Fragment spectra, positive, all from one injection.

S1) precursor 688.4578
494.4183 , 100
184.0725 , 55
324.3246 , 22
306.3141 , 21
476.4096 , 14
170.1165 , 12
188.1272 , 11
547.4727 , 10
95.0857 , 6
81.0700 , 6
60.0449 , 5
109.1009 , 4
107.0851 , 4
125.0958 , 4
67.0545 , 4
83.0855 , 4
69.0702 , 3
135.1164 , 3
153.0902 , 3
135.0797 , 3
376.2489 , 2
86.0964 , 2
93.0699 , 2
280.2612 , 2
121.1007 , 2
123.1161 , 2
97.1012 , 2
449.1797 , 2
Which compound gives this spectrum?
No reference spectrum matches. Formula: undetermined. By mass alone: 95.0857 C7H11+, 81.0700 C6H9+, 60.0449 C2H6NO+. RT = 1318 s

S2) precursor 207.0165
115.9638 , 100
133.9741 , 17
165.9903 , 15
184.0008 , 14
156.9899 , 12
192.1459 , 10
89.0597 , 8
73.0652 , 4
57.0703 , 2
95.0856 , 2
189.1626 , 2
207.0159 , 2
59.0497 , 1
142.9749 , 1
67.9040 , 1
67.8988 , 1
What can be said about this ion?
Reads as inorganic or metal-containing ion. Estimated probability 0.80. RT = 1321 s

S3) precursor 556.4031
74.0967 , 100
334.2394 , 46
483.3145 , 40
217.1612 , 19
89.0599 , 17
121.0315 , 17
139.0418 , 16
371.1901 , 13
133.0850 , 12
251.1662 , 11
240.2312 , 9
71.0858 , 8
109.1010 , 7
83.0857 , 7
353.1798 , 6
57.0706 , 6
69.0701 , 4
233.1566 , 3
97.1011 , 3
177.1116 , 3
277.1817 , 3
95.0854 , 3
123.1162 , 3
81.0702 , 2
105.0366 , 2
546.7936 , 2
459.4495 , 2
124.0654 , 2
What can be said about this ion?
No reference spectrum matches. Formula: undetermined. By mass alone: 109.1010 C8H13+, 89.0599 C4H9O2+, 83.0857 C6H11+, 74.0967 C4H12N+, 71.0858 C5H11+. RT = 1320 s

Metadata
Species: Limimaricola aestuariicola
Mass spectrometer: Q Exactive Plus
Preparation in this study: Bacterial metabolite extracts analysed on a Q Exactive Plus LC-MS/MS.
Setting: Wadden Sea isolate
Material: bacterial metabolite extract
Study: microbeMASST submission MPI Bremen
